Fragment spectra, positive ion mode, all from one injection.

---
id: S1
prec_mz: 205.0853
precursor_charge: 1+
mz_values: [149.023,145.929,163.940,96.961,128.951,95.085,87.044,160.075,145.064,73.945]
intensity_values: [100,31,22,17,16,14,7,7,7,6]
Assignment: Tentatively Monobutyl phthalate, CCCCOC(=O)c1ccccc1C(=O)O (C12H14O4, [M+H-H2O]+). Class: Benzene and substituted derivatives. Estimated probability 0.58. Elutes at 466 s.
Structure candidates for C12H14O4 [M+H-H2O]+, most likely first: 0.58 Monobutyl phthalate, CCCCOC(=O)c1ccccc1C(=O)O; 0.42 not listed

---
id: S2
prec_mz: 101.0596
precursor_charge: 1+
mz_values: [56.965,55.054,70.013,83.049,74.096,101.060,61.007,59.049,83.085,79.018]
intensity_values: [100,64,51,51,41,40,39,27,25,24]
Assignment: The ion is C5H9O2+. Possibly formed in the source. Elutes at 449 s.

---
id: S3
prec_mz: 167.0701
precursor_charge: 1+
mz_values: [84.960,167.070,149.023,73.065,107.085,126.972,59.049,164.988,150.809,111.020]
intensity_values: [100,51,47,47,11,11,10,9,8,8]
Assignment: C9H11O3+; most likely C9H10O3 as [M+H]+. No structure assigned. Much of the strong signal is not assigned to this ion. Elutes at 462 s.

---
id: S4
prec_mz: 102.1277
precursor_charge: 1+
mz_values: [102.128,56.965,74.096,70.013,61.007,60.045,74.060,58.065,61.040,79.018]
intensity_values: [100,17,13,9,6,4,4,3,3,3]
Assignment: The ion is C6H16N+. Elutes at 469 s.

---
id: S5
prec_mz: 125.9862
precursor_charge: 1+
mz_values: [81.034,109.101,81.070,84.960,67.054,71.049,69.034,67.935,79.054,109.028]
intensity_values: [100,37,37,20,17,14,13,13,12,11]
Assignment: No confident match or formula. Elutes at 452 s.

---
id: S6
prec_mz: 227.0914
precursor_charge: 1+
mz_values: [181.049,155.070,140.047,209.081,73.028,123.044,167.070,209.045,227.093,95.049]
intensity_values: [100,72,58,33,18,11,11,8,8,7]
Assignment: Likely COc1cc(C(=O)CCO)cc(OC)c1O (C11H14O5, [M+H]+). Class: Organooxygen compounds. Estimated probability 0.72. Elutes at 455 s.
Structure candidates for C11H14O5 [M+H]+, most likely first: 0.72 COc1cc(C(=O)CCO)cc(OC)c1O; 0.28 not listed

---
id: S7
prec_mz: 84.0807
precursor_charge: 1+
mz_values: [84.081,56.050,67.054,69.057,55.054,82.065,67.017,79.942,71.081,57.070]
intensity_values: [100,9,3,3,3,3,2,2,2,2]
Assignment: The ion is C5H10N+. A better scan would help confirm this. Estimated probability 0.98. Elutes at 468 s.

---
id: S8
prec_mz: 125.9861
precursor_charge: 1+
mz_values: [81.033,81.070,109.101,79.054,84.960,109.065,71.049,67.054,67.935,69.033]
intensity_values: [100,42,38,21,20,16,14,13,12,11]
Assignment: Unknown. Elutes at 465 s.

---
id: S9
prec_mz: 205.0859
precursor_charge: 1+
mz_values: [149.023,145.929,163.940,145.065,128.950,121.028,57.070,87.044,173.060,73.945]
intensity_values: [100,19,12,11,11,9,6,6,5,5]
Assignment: [M+H-H2O]+ of C12H14O4; a weak lead is Monobutyl phthalate, CCCCOC(=O)c1ccccc1C(=O)O or something close to it. Estimated probability 0.65. Elutes at 456 s.
Structure candidates for C12H14O4 [M+H-H2O]+, most likely first: 0.26 Monobutyl phthalate, CCCCOC(=O)c1ccccc1C(=O)O; 0.74 not listed

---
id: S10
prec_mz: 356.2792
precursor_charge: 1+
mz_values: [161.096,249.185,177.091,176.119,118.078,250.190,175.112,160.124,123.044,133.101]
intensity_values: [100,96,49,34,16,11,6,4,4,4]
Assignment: Tentatively 1,4-bis(2-tert-butylperoxypropan-2-yl)benzene, CC(C)(C)OOC(C)(C)c1ccc(C(C)(C)OOC(C)(C)C)cc1 (C20H34O4, [M+NH4]+). Estimated probability 0.57. Elutes at 469 s.
Structure candidates for C20H34O4 [M+NH4]+, most likely first: 0.57 1,4-bis(2-tert-butylperoxypropan-2-yl)benzene, CC(C)(C)OOC(C)(C)c1ccc(C(C)(C)OOC(C)(C)C)cc1; 0.43 not listed

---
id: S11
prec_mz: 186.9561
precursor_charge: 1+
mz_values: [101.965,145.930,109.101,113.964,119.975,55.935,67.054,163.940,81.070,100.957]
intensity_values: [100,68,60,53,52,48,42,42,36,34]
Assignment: Reads as inorganic or metal-containing ion. A better scan would help confirm this. Estimated probability 0.78. Elutes at 451 s.

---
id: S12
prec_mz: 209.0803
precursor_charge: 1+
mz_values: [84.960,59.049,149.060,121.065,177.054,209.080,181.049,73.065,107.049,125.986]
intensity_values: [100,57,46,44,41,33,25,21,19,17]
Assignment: The ion is C11H13O4+. Estimated probability 1.00. Elutes at 450 s.
Structure candidates for C11H12O4 [M+H]+, most likely first: 0.19 Sinapaldehyde, COc1cc(C=CC=O)cc(OC)c1O; 0.06 Methyl ferulate, COC(=O)C=Cc1ccc(O)c(OC)c1; 0.75 not listed

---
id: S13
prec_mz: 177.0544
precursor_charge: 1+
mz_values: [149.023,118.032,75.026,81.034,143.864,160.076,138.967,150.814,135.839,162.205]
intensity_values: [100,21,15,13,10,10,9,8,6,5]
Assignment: Likely Monoethyl phthalate, CCOC(=O)c1ccccc1C(=O)O or a close isomer (C10H10O4, [M+H-H2O]+). Estimated probability 0.84. Elutes at 458 s.
Structure candidates for C10H10O4 [M+H-H2O]+, most likely first: 0.18 Monoethyl phthalate, CCOC(=O)c1ccccc1C(=O)O; 0.82 not listed

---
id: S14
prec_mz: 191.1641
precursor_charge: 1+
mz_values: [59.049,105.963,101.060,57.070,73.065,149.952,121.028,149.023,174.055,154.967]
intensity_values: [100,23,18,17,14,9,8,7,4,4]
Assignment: C10H23O3+; most likely C10H22O3 as [M+H]+. No structure assigned. Class: Organooxygen compounds. Estimated probability 0.80. Elutes at 468 s.
Structure candidates for C10H22O3 [M+H]+, most likely first: 0.18 1-(1-butoxypropan-2-yloxy)propan-2-ol, CCCCOCC(C)OCC(C)O; 0.05 2-(2-butoxypropoxy)propan-1-ol, CCCCOC(C)COC(C)CO; 0.77 not listed

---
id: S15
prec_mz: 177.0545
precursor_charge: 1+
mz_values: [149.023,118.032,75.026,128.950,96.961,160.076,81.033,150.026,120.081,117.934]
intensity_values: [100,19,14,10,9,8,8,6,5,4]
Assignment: Tentative composition C10H9O3+. Possibly formed in the source. Estimated probability 0.78. Elutes at 468 s.

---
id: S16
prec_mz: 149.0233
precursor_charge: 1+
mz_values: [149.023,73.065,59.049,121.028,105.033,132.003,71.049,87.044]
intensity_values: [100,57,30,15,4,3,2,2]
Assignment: The ion is C8H5O3+. Possibly formed in the source. Elutes at 454 s.

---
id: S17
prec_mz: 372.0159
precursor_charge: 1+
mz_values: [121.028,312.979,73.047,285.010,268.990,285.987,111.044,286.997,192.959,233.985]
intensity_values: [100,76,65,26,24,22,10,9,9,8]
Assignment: By mass alone: 111.044 C6H7O2+. Elutes at 451 s.

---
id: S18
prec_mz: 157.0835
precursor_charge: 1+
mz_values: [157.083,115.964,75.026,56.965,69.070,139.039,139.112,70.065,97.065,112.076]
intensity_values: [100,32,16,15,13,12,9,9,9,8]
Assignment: By mass alone: 112.076 C6H10NO+. Elutes at 456 s.

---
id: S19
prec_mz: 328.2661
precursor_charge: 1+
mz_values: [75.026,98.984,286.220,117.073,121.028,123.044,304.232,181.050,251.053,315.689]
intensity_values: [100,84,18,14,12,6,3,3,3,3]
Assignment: Losses from the precursor: C3H6 to 286.220. By mass alone: 123.044 C7H7O2+. Elutes at 472 s.

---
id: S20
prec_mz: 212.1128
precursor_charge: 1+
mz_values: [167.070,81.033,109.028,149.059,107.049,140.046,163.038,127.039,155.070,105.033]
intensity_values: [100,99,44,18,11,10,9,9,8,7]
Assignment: The ion is C7H18NO6+. Estimated probability 1.00. Elutes at 455 s.

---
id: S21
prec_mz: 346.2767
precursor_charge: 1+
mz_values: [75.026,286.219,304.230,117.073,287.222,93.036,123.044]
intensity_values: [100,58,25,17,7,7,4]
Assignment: Candidate ion formulas, none certain: C19H40NO2S+ (score 0.15, explains 71%). Losses from the precursor: C3H6 to 304.230. Elutes at 472 s.

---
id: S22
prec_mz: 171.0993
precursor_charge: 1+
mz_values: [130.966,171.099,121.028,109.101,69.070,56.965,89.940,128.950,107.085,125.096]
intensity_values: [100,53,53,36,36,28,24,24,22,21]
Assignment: The ion is C7H16NaO3+. This ion alone may not settle the call. Much of the strong signal is not assigned to this ion. Elutes at 451 s.

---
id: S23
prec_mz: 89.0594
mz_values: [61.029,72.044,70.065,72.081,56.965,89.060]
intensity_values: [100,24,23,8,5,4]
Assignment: Losses from the precursor: C2H4 to 61.029. By mass alone: 61.029 C2H5O2+. Elutes at 450 s.

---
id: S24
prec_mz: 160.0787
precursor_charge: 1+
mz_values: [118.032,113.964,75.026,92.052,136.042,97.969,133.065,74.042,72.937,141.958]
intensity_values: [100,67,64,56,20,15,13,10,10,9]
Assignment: Losses from the precursor: C3H6 to 118.032. Elutes at 467 s.

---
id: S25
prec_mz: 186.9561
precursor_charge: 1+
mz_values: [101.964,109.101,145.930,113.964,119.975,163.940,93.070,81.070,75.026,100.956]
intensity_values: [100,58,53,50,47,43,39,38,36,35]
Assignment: Reads as inorganic or metal-containing ion. A better scan would help confirm this. Estimated probability 0.78. Elutes at 465 s.

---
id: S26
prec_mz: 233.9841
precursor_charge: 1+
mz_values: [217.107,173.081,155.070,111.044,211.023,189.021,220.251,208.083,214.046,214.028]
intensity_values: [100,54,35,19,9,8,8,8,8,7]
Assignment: Not annotated. Elutes at 467 s.

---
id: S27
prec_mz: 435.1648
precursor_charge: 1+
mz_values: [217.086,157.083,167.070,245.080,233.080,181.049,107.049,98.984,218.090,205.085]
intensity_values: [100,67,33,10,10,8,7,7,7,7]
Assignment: By mass alone: 167.070 C9H11O3+, 107.049 C7H7O+. Elutes at 464 s.

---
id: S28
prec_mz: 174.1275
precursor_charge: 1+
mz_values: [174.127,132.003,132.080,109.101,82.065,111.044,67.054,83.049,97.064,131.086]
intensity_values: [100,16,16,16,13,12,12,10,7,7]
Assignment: Tentative composition C12H16N+. Elutes at 463 s.

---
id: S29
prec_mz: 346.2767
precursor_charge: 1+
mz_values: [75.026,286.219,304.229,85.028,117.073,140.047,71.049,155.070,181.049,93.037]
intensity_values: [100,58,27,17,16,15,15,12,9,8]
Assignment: Losses from the precursor: C3H6 to 304.229. By mass alone: 85.028 C4H5O2+, 71.049 C4H7O+. Elutes at 461 s.

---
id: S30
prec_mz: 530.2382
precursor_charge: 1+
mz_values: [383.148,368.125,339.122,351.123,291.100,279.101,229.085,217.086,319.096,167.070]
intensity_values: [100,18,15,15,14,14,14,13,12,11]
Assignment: Tentative composition C28H36NO9+. Estimated probability 0.82. Elutes at 467 s.

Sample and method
Organisms in the study include: Aspergillaceae sp., Meruliaceae sp.
Mass spectrometer: Q Exactive Plus
Material: unwetted wood shavings
Extract: 50/50 methanol/water
Study: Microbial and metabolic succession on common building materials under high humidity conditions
